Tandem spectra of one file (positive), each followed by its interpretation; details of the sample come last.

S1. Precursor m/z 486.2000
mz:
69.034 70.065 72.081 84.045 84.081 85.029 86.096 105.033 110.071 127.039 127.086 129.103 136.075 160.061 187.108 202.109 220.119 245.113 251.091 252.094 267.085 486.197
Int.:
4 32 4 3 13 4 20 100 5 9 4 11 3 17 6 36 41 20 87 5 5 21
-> Small ions: 129.103 C6H13N2O+, 127.039 C6H7O3+, 86.096 C5H12N+, 84.081 C5H10N+, 70.065 C4H8N+. Retention time: 65 s.

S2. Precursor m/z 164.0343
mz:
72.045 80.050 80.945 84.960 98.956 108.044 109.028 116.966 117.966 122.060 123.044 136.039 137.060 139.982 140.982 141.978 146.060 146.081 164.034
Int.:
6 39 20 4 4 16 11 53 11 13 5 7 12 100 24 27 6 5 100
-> Tentative composition C8H6NO3+. Retention time: 66 s.

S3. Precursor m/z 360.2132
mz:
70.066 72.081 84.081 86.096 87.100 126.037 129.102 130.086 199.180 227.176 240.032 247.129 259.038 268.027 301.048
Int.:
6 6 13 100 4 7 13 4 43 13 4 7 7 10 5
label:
[C4H8N+] [C4H10N+] [C5H10N+] [C5H12N+] - - [C6H13N2O+] [C6H12NO2+] [C11H23N2O+] [C12H23N2O2+] - [C10H19N2O5+] - - -
-> Likely formula C16H29N3O6 ([M+H]+, ion C16H30N3O6+). Confidence 0.96. Retention time: 66 s.
Candidates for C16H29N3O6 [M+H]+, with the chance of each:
  Ile-Ile-Asp, CCC(C)C(N)C(=O)NC(C(=O)NC(CC(=O)O)C(=O)O)C(C)CC, p=0.11
  Ile-Leu-Asp, CCC(C)C(N)C(=O)NC(CC(C)C)C(=O)NC(CC(=O)O)C(=O)O, p=0.09
  Leu-Ile-Asp, CCC(C)C(NC(=O)C(N)CC(C)C)C(=O)NC(CC(=O)O)C(=O)O, p=0.08
  Leu-Leu-Asp, CC(C)CC(N)C(=O)NC(CC(C)C)C(=O)NC(CC(=O)O)C(=O)O, p=0.06
  none of these, p=0.66

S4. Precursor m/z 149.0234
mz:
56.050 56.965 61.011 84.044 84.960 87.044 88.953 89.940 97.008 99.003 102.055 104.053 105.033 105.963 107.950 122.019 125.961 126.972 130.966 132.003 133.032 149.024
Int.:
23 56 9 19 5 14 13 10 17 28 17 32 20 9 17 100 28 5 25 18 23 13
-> Tentative composition C8H5O3+. This spectrum alone may not be enough to confirm it. Much of the strong signal is not assigned to this ion. Retention time: 66 s.

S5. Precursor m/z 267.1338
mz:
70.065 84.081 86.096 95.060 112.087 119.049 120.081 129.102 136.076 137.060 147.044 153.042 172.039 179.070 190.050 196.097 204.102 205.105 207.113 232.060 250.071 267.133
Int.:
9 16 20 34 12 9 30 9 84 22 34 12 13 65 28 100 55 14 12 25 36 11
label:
[C4H8N+] [C5H10N+] [C5H12N+] [C5H7N2+] - [C8H7O+] [C8H10N+] [C6H13N2O+] [C8H10NO+] [C8H9O2+] [C9H7O2+] [C7H7NO3+•] [C10H6NO2+ (loss of C3H13NO2)] [C10H11O3+ (loss of C3H8N2O)] [C10H8NO3+ (loss of C3H11NO)] [C10H14NO3+ (loss of C3H5NO)] [C12H14NO2+ (loss of CH5NO2)] - [C11H15N2O2+ (loss of C2H4O2)] - - [C13H19N2O4+ (precursor)]
-> Tentative composition C13H19N2O4+. Class: Carboxylic acids and derivatives. Confidence 0.53. Retention time: 67 s.
Candidates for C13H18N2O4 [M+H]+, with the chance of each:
  COC(=O)C(Cc1ccc(O)cc1)NC(=O)C(C)N, p=0.21
  none of these, p=0.79

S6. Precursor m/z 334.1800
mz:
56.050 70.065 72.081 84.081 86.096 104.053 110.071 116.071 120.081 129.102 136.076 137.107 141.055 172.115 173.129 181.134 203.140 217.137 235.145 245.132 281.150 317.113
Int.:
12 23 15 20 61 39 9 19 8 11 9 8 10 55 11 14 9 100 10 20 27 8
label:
[C3H6N+] [C4H8N+] [C4H10N+] [C5H10N+] [C5H12N+] [C4H10NS+] [C5H8N3+] [C5H10NO2+] [C8H10N+] [C6H13N2O+] [C8H10NO+] [C8H13N2+] [C7H9O3+] [C9H18NS+] [C8H17N2O2+] [C10H17N2O+] [C9H19N2O3+] [C10H21N2OS+] [C13H19N2O2+ (loss of CH9NO2S)] [C11H21N2O2S+ (loss of C3H7NO2)] - -
-> Tentatively Met-Leu-Ala, CSCCC(N)C(=O)NC(CC(C)C)C(=O)NC(C)C(=O)O or a related isomer (C14H27N3O4S, [M+H]+). Confidence 0.51. Retention time: 67 s.
Candidates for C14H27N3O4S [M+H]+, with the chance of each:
  Met-Leu-Ala, CSCCC(N)C(=O)NC(CC(C)C)C(=O)NC(C)C(=O)O, p=0.13
  Met-Ile-Ala, CCC(C)C(NC(=O)C(N)CCSC)C(=O)NC(C)C(=O)O, p=0.09
  none of these, p=0.78

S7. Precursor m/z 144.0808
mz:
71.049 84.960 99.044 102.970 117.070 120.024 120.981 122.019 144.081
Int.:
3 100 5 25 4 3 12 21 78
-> Tentative composition C10H10N+. Much of the strong signal is not assigned to this ion. Retention time: 68 s.

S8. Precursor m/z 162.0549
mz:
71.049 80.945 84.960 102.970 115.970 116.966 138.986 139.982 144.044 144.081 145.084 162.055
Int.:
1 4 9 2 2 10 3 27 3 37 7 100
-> The ion is C9H8NO2+. This scan alone may not settle the call. Retention time: 68 s.

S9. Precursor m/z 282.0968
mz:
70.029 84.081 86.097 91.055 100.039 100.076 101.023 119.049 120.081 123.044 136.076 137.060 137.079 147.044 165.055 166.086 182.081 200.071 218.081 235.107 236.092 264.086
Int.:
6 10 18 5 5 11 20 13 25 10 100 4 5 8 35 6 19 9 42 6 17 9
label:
[C3H4NO+] [C5H10N+] [C5H12N+] [C7H7+ benzyl/tropylium] [C4H6NO2+] [C5H10NO+] [C4H5O3+ (piece *C(=O)CCC(=O)O)] [C8H7O+] [C8H10N+ phenylalanine immonium] [C7H7O2+] [C8H10NO+ tyrosine immonium] [C8H9O2+] - [C9H7O2+] [C9H9O3+ (piece *C(Cc1ccc(O)cc1)C(=O)O)] [C9H12NO2+] [C9H12NO3+ (piece *NC(Cc1ccc(O)cc1)C(=O)O)] [C12H10NO2+ (loss of CH6O4)] [C12H12NO3+ (loss of CH2O2 + H2O)] - [C12H14NO4+ (loss of CH2O2)] [C13H14NO5+ (loss of H2O)]
-> [M+H]+ of C13H15NO6, probably O=C(O)CCC(=O)NC(Cc1ccc(O)cc1)C(=O)O. Class: Carboxylic acids and derivatives. Confidence 0.72. Retention time: 68 s.
Candidates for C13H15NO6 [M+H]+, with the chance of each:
  O=C(O)CCC(=O)NC(Cc1ccc(O)cc1)C(=O)O, p=0.72
  none of these, p=0.28

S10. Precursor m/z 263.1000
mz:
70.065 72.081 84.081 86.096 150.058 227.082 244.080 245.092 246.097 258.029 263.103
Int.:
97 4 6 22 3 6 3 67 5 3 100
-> Small ions: 86.096 C5H12N+, 84.081 C5H10N+, 70.065 C4H8N+. Retention time: 69 s.

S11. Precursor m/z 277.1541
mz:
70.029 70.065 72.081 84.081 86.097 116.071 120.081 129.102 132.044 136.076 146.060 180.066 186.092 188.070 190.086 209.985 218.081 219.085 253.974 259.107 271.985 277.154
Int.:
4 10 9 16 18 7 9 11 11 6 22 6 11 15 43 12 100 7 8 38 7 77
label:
[C3H4NO+] [C4H8N+] [C4H10N+] [C5H10N+] [C5H12N+] [C5H10NO2+] [C8H10N+] [C6H13N2O+] [C8H6NO+] [C8H10NO+] [C9H8NO+] [C9H10NO3+ (loss of C6H11N)] [C12H12NO+ (loss of C3H9NO2)] [C11H10NO2+ (loss of C4H11NO)] [C11H12NO2+ (loss of C4H9NO)] - [C12H12NO3+ (loss of C3H9N)] - - - - [C15H21N2O3+ (precursor)]
-> Tentative composition C15H21N2O3+. Confidence 0.75. Retention time: 69 s.

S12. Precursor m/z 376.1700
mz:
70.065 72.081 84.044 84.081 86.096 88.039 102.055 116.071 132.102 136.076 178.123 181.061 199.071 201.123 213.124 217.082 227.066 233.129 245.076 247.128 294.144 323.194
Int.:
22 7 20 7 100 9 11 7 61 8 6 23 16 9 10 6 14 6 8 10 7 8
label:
[C4H8N+] [C4H10N+] [C4H6NO+] [C5H10N+] [C5H12N+] [C3H6NO2+] [C4H8NO2+] [C5H10NO2+] [C6H14NO2+] [C8H10NO+] [C11H16NO+] [C8H9N2O3+] [C8H11N2O4+] [C9H17N2O3+] [C10H17N2O3+] [C8H13N2O5+] [C9H11N2O5+] [C13H17N2O2+] [C9H13N2O6+] [C10H19N2O5+] [C14H20N3O4+ (loss of CH6O4)] -
-> Tentatively Glu-Asp-Ile, CCC(C)C(NC(=O)C(CC(=O)O)NC(=O)C(N)CCC(=O)O)C(=O)O or a related isomer (C15H25N3O8, [M+H]+). Class: Polypeptides. Confidence 0.51. Retention time: 71 s.
Candidates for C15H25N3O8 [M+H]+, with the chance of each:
  Glu-Asp-Ile, CCC(C)C(NC(=O)C(CC(=O)O)NC(=O)C(N)CCC(=O)O)C(=O)O, p=0.27
  Glu-Asp-Leu, CC(C)CC(NC(=O)C(CC(=O)O)NC(=O)C(N)CCC(=O)O)C(=O)O, p=0.08
  none of these, p=0.65

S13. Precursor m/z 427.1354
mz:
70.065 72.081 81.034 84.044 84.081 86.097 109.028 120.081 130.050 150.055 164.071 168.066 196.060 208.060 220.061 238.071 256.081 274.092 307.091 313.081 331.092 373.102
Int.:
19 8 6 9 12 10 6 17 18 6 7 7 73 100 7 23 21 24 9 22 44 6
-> Tentative formulas, best first: C18H23N2O10+ 0.16. Small ions: 168.066 C8H10NO3+, 130.050 C5H8NO3+, 120.081 C8H10N+, 86.097 C5H12N+, 84.081 C5H10N+, 84.044 C4H6NO+, 81.034 C5H5O+, 72.081 C4H10N+, 70.065 C4H8N+. Retention time: 71 s.

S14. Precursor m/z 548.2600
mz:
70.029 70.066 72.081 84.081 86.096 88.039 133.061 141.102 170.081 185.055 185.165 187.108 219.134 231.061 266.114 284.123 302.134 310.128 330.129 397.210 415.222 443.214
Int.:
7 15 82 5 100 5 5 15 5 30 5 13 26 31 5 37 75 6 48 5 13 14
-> Tentative formulas, best first: C27H38N3O9+ 0.22. Small ions: 141.102 C7H13N2O+, 86.096 C5H12N+, 84.081 C5H10N+, 72.081 C4H10N+, 70.066 C4H8N+, 70.029 C3H4NO+. Retention time: 71 s.

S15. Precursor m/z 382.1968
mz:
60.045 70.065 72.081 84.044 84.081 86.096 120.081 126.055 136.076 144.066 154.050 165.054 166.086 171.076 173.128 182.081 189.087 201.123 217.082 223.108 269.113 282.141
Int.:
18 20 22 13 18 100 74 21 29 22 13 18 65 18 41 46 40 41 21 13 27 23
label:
[C2H6NO+] [C4H8N+] [C4H10N+] [C4H6NO+] [C5H10N+] [C5H12N+] [C8H10N+] [C6H8NO2+] [C8H10NO+] [C6H10NO3+] [C7H8NO3+] [C9H9O3+] [C9H12NO2+] [C7H11N2O3+] [C8H17N2O2+] [C9H12NO3+] [C7H13N2O4+] [C9H17N2O3+] [C8H13N2O5+] [C11H15N2O3+] [C12H17N2O5+] -
-> Tentatively Leu-Ser-Tyr, CC(C)CC(N)C(=O)NC(CO)C(=O)NC(Cc1ccc(O)cc1)C(=O)O or a related isomer (C18H27N3O6, [M+H]+). Class: Polypeptides. Confidence 0.52. Retention time: 72 s.
Candidates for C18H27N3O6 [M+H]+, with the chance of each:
  Leu-Ser-Tyr, CC(C)CC(N)C(=O)NC(CO)C(=O)NC(Cc1ccc(O)cc1)C(=O)O, p=0.10
  none of these, p=0.90

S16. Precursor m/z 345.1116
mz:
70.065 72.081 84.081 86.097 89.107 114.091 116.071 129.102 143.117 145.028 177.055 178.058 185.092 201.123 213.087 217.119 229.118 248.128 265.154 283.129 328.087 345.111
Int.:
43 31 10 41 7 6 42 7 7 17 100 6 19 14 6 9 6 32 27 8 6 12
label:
[C4H8N+] [C4H10N+] [C5H10N+] [C5H12N+] [C4H13N2+] [C6H12NO+] [C5H10NO2+] [C6H13N2O+] [C7H15N2O+] [C9H5O2+] [C10H9O3+] - [C8H13N2O3+] [C9H17N2O3+] [C9H13N2O4+] [C9H17N2O4+] [C10H17N2O4+] [C14H18NO3+ (loss of H3NO3S)] [C14H21N2O3+ (loss of SO3)] [C13H19N2O5+ (loss of CH2OS)] - [C14H21N2O6S+ (precursor)]
-> Tentatively COc1cc(C=CC(O)=NCCCCN)ccc1OS(=O)(=O)O (C14H20N2O6S, [M+H]+). Confidence 0.69. Retention time: 73 s.
Candidates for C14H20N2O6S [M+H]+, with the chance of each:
  COc1cc(C=CC(O)=NCCCCN)ccc1OS(=O)(=O)O, p=0.69
  none of these, p=0.31

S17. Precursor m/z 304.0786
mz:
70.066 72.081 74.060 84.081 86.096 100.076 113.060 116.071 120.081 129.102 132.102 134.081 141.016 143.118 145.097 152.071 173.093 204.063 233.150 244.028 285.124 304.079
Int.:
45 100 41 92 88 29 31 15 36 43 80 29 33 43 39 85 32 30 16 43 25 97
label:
[C4H8N+] [C4H10N+] [C3H8NO+] [C5H10N+] [C5H12N+] [C5H10NO+] [C6H9O2+] [C5H10NO2+] [C8H10N+] - - [C5H12NO3+] [C4H6NaO4+] - - [C8H10NO2+] - [C9H11NNaO3+] - - - [C13H15NNaO6+ (precursor)]
-> Tentatively O=C(O)CCC(=O)NC(Cc1ccc(O)cc1)C(=O)O (C13H15NO6, [M+Na]+). Class: Carboxylic acids and derivatives. This ion alone may not settle the call. Confidence 0.60. Retention time: 73 s.

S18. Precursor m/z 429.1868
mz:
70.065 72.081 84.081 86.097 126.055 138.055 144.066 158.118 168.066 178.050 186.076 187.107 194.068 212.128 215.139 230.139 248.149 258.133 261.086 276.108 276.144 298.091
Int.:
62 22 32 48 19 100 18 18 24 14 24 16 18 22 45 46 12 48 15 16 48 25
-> Tentative formulas, best first: C19H29N2O9+ 0.61. Under C19H29N2O9+: peaks explained: 298.091 C13H16NO7+, 276.144 C12H22NO6+, 276.108 C11H18NO7+, 258.133 C12H20NO5+, 248.149 C11H22NO5+, 230.139 C11H20NO4+, 215.139 C10H19N2O3+, 212.128 C11H18NO3+, 187.107 C8H15N2O3+, 186.076 C8H12NO4+, 178.050 C9H8NO3+, 168.066 C8H10NO3+, 158.118 C8H16NO2+, 144.066 C6H10NO3+, 138.055 C7H8NO2+, 126.055 C6H8NO2+, 86.097 C5H12N+, 84.081 C5H10N+, 72.081 C4H10N+, 70.065 C4H8N+. Retention time: 73 s.

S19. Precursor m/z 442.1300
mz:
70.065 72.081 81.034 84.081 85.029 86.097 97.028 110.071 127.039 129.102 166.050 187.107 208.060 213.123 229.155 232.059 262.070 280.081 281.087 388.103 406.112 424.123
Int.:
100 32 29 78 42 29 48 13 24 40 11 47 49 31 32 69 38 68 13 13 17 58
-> Small ions: 127.039 C6H7O3+, 110.071 C5H8N3+, 97.028 C5H5O2+, 86.097 C5H12N+, 85.029 C4H5O2+, 84.081 C5H10N+, 81.034 C5H5O+, 72.081 C4H10N+, 70.065 C4H8N+. Retention time: 74 s.

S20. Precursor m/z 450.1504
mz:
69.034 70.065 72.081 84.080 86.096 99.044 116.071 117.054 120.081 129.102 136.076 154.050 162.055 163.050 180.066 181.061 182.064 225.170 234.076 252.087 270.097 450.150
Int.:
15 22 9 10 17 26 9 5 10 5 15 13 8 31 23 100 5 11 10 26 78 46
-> Tentative formulas, best first: C20H24N3O9+ 0.68. If right, neutral C20H23N3O9, [M+H]+. Under C20H24N3O9+: assigned ions: 270.097 C12H16NO6+, 252.087 C12H14NO5+, 234.076 C12H12NO4+, 181.061 C8H9N2O3+, 180.066 C9H10NO3+, 163.050 C8H7N2O2+, 162.055 C9H8NO2+, 154.050 C7H8NO3+, 136.076 C8H10NO+, 129.102 C6H13N2O+, 120.081 C8H10N+, 117.054 C5H9O3+, 116.071 C5H10NO2+, 99.044 C5H7O2+, 86.096 C5H12N+, 84.080 C5H10N+, 72.081 C4H10N+, 70.065 C4H8N+, 69.034 C4H5O+. Retention time: 74 s.

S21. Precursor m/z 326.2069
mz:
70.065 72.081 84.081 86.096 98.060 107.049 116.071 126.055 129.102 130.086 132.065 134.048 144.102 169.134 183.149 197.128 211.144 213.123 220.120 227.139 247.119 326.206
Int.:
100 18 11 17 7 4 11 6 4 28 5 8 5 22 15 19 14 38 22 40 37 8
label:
[C4H8N+] [C4H10N+] [C5H10N+] [C5H12N+] [C5H8NO+] [C7H7O+] [C5H10NO2+] [C6H8NO2+] [C6H13N2O+] [C6H12NO2+] [C5H10NO3+] - [C7H14NO2+] [C9H17N2O+] [C10H19N2O+] [C10H17N2O2+] [C11H19N2O2+] [C10H17N2O3+] - [C11H19N2O3+ (loss of C5H9NO)] - [C16H28N3O4+ (precursor)]
-> Likely formula C16H27N3O4 ([M+H]+, ion C16H28N3O4+). Confidence 0.88. Retention time: 74 s.
Candidates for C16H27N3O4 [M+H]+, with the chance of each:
  Ile-Pro-Pro, CCC(C)C(N)C(=O)N1CCCC1C(=O)N1CCCC1C(=O)O, p=0.32
  Leu-Pro-Pro, CC(C)CC(N)C(=O)N1CCCC1C(=O)N1CCCC1C(=O)O, p=0.25
  Pro-Ile-Pro, CCC(C)C(NC(=O)C1CCCN1)C(=O)N1CCCC1C(=O)O, p=0.04
  Pro-Leu-Pro, CC(C)CC(NC(=O)C1CCCN1)C(=O)N1CCCC1C(=O)O, p=0.04
  none of these, p=0.35

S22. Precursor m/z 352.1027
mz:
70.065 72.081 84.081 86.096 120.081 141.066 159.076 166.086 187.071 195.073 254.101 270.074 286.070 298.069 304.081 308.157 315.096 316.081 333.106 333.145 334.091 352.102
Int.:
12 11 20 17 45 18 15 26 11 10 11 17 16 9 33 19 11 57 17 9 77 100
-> Precursor loses 2 H2O to 316.081. Small ions: 159.076 C6H11N2O3+, 141.066 C6H9N2O2+, 120.081 C8H10N+, 86.096 C5H12N+, 84.081 C5H10N+, 72.081 C4H10N+, 70.065 C4H8N+. Retention time: 74 s.

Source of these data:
Organism: Homo sapiens
MS platform: Q Exactive
Preparation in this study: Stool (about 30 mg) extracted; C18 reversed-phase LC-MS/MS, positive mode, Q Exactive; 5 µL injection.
Sample: material: feces; clinical group: inflammatory bowel disease; method: C18 reversed-phase, positive mode, Q Exactive
Title: SEED - Hyperbaric
